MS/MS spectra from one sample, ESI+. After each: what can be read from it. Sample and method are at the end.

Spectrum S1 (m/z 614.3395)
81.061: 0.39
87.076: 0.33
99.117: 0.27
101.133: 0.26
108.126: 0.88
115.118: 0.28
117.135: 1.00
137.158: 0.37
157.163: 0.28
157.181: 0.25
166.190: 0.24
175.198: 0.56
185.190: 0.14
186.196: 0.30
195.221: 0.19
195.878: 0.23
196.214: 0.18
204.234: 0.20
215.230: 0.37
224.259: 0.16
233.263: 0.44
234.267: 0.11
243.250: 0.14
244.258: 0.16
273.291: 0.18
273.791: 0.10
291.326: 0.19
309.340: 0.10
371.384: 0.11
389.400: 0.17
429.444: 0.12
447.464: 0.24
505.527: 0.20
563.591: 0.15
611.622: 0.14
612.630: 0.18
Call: Fragments with one fitting formula: 101.133 C7H17+, 99.117 C7H15+. Observed at 9.6 min.

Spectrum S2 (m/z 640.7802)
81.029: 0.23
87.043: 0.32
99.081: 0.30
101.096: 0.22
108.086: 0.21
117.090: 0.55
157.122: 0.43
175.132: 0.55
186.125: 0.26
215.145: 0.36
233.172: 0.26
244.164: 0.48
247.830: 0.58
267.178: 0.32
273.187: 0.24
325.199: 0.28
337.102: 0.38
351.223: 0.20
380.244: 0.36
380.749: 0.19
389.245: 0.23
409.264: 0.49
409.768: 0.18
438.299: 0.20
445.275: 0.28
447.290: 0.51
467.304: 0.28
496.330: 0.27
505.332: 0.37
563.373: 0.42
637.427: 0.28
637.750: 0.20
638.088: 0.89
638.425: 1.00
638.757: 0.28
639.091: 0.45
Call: Fragments with one fitting formula: 101.096 C6H13O+, 99.081 C6H11O+, 87.043 C4H7O2+. Observed at 9.7 min.

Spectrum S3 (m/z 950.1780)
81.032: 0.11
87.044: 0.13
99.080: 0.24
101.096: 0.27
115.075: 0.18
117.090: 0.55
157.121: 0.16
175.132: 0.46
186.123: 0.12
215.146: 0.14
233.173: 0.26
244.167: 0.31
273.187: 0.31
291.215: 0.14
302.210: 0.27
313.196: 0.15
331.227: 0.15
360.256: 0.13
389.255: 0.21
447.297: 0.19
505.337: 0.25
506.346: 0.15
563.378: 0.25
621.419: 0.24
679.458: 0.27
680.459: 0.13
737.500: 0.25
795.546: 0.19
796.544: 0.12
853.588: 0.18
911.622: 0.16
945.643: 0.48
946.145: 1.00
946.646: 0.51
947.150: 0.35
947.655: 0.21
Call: Fragments with one fitting formula: 115.075 C6H11O2+, 101.096 C6H13O+, 99.080 C6H11O+, 87.044 C4H7O2+. Observed at 9.7 min.

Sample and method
Sample origin: Homo sapiens
MS platform: maXis
Material: feces
Title: Danone fermentation study
MassIVE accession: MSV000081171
